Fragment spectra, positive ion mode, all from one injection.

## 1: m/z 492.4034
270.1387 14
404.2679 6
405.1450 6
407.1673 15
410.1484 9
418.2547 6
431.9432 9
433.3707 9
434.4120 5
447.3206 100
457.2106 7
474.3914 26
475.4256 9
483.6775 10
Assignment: Ion formula probably C30H54NO4+. Elutes at 87.8 min.

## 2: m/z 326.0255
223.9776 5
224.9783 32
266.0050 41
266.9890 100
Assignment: Losses from the precursor: C2H4O2 to 266.0050. Formula candidates: C12H12N3O4S2+ 0.57. If right, neutral C12H11N3O4S2, [M+H]+. Assuming C12H12N3O4S2+: main product ions: 266.9890 C10H7N2O3S2+, 266.0050 C10H8N3O2S2+, 224.9783 C8H5N2O2S2+. Elutes at 80.4 min.

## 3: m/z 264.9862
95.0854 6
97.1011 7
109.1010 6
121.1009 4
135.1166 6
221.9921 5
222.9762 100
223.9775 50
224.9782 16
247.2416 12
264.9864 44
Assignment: Losses from the precursor: C2H2O to 222.9762. Elutes at 79.3 min.

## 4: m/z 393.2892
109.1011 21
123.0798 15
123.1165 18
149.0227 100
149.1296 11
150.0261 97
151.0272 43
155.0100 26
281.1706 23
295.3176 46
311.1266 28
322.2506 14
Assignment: Low-mass fragments fit 123.1165 C9H15+, 109.1011 C8H13+. Elutes at 83.8 min.

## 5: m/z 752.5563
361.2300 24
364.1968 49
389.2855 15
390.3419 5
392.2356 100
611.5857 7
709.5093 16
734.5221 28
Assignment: Ion formula probably C43H79NO7P+. Elutes at 79.1 min.

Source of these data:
Species: Mus musculus
Mass spectrometer: LTQ Orbitrap Velos
Extract: MPLEx chloroform/methanol, lipid phase
Strain: C57BL/6J
Treatment: wild-type West Nile virus
Material: brain cortex
Time: 2 days
Method: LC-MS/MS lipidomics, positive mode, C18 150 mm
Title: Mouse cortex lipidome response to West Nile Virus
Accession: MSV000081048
